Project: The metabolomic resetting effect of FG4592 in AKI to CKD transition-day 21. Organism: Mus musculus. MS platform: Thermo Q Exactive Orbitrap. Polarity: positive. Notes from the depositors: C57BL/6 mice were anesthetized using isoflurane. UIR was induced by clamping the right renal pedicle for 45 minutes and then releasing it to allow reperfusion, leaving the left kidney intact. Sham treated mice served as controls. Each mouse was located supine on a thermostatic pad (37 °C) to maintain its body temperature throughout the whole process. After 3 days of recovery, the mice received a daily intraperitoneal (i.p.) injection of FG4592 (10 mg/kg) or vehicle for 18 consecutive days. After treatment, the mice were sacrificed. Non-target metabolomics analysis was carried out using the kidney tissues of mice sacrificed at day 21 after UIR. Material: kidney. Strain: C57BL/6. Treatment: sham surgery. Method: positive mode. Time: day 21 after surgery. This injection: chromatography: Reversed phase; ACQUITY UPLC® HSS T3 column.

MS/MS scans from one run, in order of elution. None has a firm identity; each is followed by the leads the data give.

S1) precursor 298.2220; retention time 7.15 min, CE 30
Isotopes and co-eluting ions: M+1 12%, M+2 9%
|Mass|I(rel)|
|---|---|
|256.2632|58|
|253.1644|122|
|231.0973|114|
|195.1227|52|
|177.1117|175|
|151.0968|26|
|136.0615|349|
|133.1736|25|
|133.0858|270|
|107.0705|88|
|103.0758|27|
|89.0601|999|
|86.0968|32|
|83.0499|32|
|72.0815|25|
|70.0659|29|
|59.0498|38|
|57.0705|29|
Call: Best ion formula, uncertain: C13H32NO6+.
Assigned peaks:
- m/z 253.1644 C11H25O6+ loss of C2H7N
- m/z 195.1227 C8H19O5+
- m/z 133.0858 C6H13O3+
- m/z 107.0705 C4H11O3+
- m/z 89.0601 C4H9O2+

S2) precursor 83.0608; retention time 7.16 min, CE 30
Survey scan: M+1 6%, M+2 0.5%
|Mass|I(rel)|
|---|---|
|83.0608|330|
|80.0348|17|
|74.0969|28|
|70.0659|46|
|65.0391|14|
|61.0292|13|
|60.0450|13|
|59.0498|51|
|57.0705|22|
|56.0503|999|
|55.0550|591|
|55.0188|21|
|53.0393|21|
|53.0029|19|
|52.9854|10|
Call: Best ion formula, uncertain: C4H7N2+.
Assigned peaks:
- m/z 83.0608 C4H7N2+ (precursor)
- m/z 56.0503 C3H6N+ loss of HCN
Possible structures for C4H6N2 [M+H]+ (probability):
- Fomepizole, Cc1cn[nH]c1: 9%
- 4-methylimidazole, Cc1cnc[nH]1: 7%
- 1-Methylimidazole, Cn1ccnc1: 5%
- 2-Methylimidazole, Cc1ncc[nH]1: 4%
- other: 75%

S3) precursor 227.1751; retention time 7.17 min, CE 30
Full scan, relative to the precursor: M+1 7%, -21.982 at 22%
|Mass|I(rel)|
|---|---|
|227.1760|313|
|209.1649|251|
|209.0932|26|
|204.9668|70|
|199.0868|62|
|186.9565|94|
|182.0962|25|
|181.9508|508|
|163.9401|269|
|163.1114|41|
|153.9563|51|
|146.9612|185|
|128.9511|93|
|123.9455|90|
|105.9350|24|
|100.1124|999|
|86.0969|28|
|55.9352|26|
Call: Best ion formula, uncertain: C12H23N2O2+. A better scan would help confirm this.
Assigned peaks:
- m/z 227.1760 C12H23N2O2+ (precursor)
- m/z 209.1649 C12H21N2O+ loss of H2O
- m/z 163.1114 C11H15O+ loss of CH8N2O
- m/z 100.1124 C6H14N+
Possible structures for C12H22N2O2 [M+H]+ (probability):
- 1,8-diazacyclotetradecane-2,7-dione, O=C1CCCCC(=O)NCCCCCCN1: 25%
- 3-(2-methylbutyl)-6-propan-2-ylpiperazine-2,5-dione, CCC(C)CC1NC(=O)C(C(C)C)NC1=O: 3%
- other: 72%

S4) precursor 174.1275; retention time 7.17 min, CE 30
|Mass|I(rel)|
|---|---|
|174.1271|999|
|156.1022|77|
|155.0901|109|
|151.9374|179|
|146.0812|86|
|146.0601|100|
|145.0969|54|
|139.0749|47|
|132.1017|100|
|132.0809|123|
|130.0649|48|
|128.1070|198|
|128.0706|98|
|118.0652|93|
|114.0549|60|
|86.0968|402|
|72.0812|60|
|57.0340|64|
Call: Best ion formula, uncertain: C12H16N+. The spectrum may be mixed.

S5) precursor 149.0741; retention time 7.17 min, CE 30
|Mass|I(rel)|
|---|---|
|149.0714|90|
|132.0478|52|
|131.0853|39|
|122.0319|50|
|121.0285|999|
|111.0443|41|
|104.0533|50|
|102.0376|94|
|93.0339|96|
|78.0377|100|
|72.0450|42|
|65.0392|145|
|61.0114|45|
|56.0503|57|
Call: Best ion formula, uncertain: C5H13N2OS+. This spectrum alone may not be enough to confirm it. The spectrum may be mixed.

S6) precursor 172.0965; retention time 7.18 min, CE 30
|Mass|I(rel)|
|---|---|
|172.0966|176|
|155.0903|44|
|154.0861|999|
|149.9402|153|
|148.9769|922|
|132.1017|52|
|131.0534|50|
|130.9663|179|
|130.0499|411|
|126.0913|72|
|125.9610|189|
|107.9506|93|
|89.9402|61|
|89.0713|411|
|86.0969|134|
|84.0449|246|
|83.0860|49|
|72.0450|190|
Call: Ion C8H14NO3+, likely [M+H]+ of C8H13NO3; structure open. The spectrum may be mixed.
Assigned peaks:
- m/z 172.0966 C8H14NO3+ (precursor)
- m/z 154.0861 C8H12NO2+ loss of H2O
- m/z 130.0499 C5H8NO3+ loss of C3H6
- m/z 126.0913 C7H12NO+ loss of CH2O2
- m/z 86.0969 C5H12N+ loss of C3H2O3
- m/z 84.0449 C4H6NO+ loss of C4H8O2
- m/z 83.0860 C6H11+ loss of C2H3NO3
- m/z 72.0450 C3H6NO+

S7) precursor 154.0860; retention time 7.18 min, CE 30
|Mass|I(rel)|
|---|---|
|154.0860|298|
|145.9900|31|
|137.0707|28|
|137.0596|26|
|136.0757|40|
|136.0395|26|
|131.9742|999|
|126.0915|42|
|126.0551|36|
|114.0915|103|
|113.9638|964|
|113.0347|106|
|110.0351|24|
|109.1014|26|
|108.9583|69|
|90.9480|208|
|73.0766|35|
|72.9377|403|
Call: Best ion formula, uncertain: C8H12NO2+. Much of the strong signal is not assigned to this ion. The spectrum may be mixed.

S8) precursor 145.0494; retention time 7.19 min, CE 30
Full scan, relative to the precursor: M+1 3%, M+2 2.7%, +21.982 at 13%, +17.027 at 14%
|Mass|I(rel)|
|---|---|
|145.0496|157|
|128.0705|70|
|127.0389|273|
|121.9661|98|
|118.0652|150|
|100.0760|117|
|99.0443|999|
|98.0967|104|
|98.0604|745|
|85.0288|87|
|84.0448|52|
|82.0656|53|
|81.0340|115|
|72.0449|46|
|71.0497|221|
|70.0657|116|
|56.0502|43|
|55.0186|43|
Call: Losses from the precursor: H2O to 127.0389, CH2O2 to 99.0443, CH2O2 + H2O to 81.0340, C2H2O3 to 71.0497. Fragments with one fitting formula: 127.0389 C6H7O3+, 99.0443 C5H7O2+, 85.0288 C4H5O2+, 84.0448 C4H6NO+, 82.0656 C5H8N+, 81.0340 C5H5O+, 71.0497 C4H7O+.

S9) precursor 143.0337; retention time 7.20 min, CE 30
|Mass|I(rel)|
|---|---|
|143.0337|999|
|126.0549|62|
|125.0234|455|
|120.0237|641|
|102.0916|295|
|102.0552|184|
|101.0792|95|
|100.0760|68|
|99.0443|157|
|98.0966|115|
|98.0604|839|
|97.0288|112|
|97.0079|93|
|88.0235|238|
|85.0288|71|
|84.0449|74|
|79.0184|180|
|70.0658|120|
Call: Losses from the precursor: H2O to 125.0234. Fragments with one fitting formula: 125.0234 C6H5O3+, 99.0443 C5H7O2+, 97.0288 C5H5O2+, 85.0288 C4H5O2+, 79.0184 C5H3O+. The spectrum may be mixed.

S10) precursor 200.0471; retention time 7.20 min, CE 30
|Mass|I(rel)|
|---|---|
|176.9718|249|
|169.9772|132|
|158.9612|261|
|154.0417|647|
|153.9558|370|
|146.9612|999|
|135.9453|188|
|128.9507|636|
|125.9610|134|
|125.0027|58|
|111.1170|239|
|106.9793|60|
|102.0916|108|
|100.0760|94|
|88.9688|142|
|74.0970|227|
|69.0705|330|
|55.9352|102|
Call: Ion C9H11ClNO2+, likely [M+H]+ of C9H10ClNO2; structure open. Much of the strong signal is not assigned to this ion. The spectrum may be mixed.

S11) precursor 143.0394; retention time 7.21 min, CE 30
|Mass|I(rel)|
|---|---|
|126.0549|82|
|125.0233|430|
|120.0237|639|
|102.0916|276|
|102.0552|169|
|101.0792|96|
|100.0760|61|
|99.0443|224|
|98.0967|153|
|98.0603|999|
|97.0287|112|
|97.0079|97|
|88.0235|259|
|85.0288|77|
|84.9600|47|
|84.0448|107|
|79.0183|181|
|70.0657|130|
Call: Fragments with one fitting formula: 98.0603 C5H8NO+, 84.0448 C4H6NO+, 70.0657 C4H8N+. The spectrum may be mixed.

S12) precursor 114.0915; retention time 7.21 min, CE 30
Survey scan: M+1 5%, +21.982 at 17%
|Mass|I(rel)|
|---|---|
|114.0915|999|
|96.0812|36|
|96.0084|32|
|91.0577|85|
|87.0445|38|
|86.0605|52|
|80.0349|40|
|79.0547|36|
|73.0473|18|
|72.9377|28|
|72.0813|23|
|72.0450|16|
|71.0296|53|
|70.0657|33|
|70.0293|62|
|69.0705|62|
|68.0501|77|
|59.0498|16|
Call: Ion C6H12NO+, likely [M+H]+ of C6H11NO; structure open.
Assigned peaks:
- m/z 114.0915 C6H12NO+ (precursor)
- m/z 96.0812 C6H10N+ loss of H2O
- m/z 86.0605 C4H8NO+ loss of C2H4
- m/z 79.0547 C6H7+ loss of H2O + NH3
- m/z 72.0813 C4H10N+ loss of C2H2O
- m/z 72.0450 C3H6NO+ loss of C3H6
- m/z 70.0657 C4H8N+ loss of C2H4O
- m/z 70.0293 C3H4NO+ loss of C3H8
- m/z 69.0705 C5H9+ loss of CH3NO
- m/z 68.0501 C4H6N+ loss of C2H6O
- m/z 59.0498 C3H7O+ loss of C3H5N
Possible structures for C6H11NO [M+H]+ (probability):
- Caprolactam, OC1=NCCCCC1: 36%
- 2-hydroxyhexanenitrile, CCCCC(O)C#N: 4%
- other: 60%

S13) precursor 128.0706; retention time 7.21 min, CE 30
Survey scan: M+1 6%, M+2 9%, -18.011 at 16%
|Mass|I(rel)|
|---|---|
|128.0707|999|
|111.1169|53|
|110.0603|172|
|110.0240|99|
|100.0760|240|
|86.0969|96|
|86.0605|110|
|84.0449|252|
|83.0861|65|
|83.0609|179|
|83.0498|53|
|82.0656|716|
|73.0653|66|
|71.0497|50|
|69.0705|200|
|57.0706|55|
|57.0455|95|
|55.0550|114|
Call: Best ion formula, uncertain: C6H10NO2+.
Assigned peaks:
- m/z 128.0707 C6H10NO2+ (precursor)
- m/z 110.0603 C6H8NO+ loss of H2O
- m/z 100.0760 C5H10NO+ loss of CO
- m/z 86.0605 C4H8NO+ loss of C2H2O
- m/z 84.0449 C4H6NO+ loss of C2H4O
- m/z 83.0498 C5H7O+ loss of CH3NO
- m/z 82.0656 C5H8N+ loss of CH2O2
- m/z 73.0653 C4H9O+ loss of C2HNO
- m/z 71.0497 C4H7O+ loss of C2H3NO
- m/z 69.0705 C5H9+ loss of CHNO2
- m/z 57.0706 C4H9+ loss of C2HNO2
- m/z 55.0550 C4H7+ loss of C2H3NO2

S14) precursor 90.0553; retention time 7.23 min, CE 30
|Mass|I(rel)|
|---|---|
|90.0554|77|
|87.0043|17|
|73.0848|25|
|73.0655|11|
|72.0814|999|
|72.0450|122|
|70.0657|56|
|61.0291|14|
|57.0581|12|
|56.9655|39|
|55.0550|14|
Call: Ion formula C3H8NO2+; adduct and structure open. Much of the strong signal is not assigned to this ion. The spectrum may be mixed.

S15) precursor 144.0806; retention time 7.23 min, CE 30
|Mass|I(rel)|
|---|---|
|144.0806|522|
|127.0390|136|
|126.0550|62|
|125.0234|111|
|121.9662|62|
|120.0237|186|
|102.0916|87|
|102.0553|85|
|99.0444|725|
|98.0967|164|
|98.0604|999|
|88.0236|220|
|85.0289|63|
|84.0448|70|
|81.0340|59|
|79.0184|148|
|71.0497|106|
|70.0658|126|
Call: Best ion formula, uncertain: C10H10N+. This spectrum alone may not be enough to confirm it. Much of the strong signal is not assigned to this ion. The spectrum may be mixed.

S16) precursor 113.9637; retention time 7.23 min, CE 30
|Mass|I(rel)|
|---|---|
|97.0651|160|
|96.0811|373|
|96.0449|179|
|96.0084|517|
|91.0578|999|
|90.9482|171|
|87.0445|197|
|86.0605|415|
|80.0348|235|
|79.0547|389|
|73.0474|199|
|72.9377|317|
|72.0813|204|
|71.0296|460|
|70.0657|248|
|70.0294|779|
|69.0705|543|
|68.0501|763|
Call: Not annotated. The spectrum may be mixed.

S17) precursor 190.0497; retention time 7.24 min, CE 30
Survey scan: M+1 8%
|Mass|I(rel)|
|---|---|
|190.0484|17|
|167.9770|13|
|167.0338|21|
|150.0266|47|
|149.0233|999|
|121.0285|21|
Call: Best ion formula, uncertain: C10H8NO3+.
Assigned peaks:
- m/z 190.0484 C10H8NO3+ (precursor)
- m/z 149.0233 C8H5O3+ loss of C2H3N

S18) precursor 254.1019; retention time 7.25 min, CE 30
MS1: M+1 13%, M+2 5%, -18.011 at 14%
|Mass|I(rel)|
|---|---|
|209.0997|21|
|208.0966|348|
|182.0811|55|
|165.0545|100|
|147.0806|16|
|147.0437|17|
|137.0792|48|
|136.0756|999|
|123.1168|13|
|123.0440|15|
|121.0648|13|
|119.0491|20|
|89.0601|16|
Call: [M+H]+ of C12H15NO5, probably N-Lactoyl-tyrosine (N-Lac-Tyr), CC(O)C(=O)NC(Cc1ccc(O)cc1)C(=O)O. Class: Carboxylic acids and derivatives.
Assigned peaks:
- m/z 208.0966 C11H14NO3+ loss of CH2O2
- m/z 182.0811 C9H12NO3+ loss of C3H4O2
- m/z 165.0545 C9H9O3+ loss of C3H7NO2
- m/z 136.0756 C8H10NO+ tyrosine immonium
Possible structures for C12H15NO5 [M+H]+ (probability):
- N-Lactoyl-tyrosine (N-Lac-Tyr), CC(O)C(=O)NC(Cc1ccc(O)cc1)C(=O)O: 90%
- other: 10%

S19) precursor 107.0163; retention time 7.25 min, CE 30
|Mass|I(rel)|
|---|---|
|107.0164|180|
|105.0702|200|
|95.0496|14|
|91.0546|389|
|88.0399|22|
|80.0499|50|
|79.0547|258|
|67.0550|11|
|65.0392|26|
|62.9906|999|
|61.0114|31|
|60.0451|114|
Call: Unassigned. The spectrum may be mixed.

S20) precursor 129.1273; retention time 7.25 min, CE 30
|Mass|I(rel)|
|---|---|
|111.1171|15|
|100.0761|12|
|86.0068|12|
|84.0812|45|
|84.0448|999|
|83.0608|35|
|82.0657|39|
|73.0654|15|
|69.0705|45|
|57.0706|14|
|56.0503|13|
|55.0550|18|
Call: Best ion formula, uncertain: C8H17O+. This ion alone may not settle the call. Much of the strong signal is not assigned to this ion. The spectrum may be mixed.

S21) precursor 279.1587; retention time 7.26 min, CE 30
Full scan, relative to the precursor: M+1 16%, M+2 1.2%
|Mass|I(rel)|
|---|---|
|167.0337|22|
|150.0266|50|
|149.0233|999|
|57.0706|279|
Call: [M+H]+ of C16H22O4; a weak lead is Dibutyl phthalate, CCCCOC(=O)c1ccccc1C(=O)OCCCC or something close to it. Class: Benzene and substituted derivatives.
Assigned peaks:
- m/z 149.0233 C8H5O3+
- m/z 57.0706 C4H9+
Possible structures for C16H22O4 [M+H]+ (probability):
- Dibutyl phthalate, CCCCOC(=O)c1ccccc1C(=O)OCCCC: 55%
- Diisobutyl phthalate, CC(C)COC(=O)c1ccccc1C(=O)OCC(C)C: 11%
- other: 34%

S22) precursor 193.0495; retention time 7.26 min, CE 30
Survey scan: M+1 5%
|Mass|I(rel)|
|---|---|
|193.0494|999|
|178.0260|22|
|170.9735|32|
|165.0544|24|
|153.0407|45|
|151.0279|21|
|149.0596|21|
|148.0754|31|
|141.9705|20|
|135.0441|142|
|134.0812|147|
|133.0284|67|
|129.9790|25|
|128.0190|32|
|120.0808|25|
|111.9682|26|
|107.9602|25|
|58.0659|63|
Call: Losses from the precursor: CO to 165.0544, CO2 to 149.0596, C2H4O2 to 133.0284.

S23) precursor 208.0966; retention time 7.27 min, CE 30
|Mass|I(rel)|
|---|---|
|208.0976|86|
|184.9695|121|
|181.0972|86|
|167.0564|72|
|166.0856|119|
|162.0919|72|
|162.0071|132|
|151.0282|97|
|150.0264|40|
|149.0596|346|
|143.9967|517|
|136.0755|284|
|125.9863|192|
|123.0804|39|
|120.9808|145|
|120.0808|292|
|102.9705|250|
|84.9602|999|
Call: Best ion formula, uncertain: C11H14NO3+. This spectrum alone may not be enough to confirm it. Much of the strong signal is not assigned to this ion. The spectrum may be mixed.

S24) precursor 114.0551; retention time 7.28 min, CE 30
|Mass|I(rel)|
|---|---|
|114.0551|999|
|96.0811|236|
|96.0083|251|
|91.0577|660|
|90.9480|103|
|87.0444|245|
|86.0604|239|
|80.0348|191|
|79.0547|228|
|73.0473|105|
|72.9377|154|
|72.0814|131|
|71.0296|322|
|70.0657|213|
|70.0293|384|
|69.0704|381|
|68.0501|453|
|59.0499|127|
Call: Ion C5H8NO2+, likely [M+H]+ of C5H7NO2; structure open. The spectrum may be mixed.

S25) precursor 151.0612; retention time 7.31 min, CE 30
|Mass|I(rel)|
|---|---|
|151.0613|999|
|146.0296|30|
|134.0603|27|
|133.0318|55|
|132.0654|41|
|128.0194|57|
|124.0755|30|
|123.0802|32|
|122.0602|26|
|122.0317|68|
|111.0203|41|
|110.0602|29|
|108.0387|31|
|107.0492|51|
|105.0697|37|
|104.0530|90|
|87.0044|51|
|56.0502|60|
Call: Best ion formula, uncertain: C6H7N4O+. This spectrum alone may not be enough to confirm it. The spectrum may be mixed.
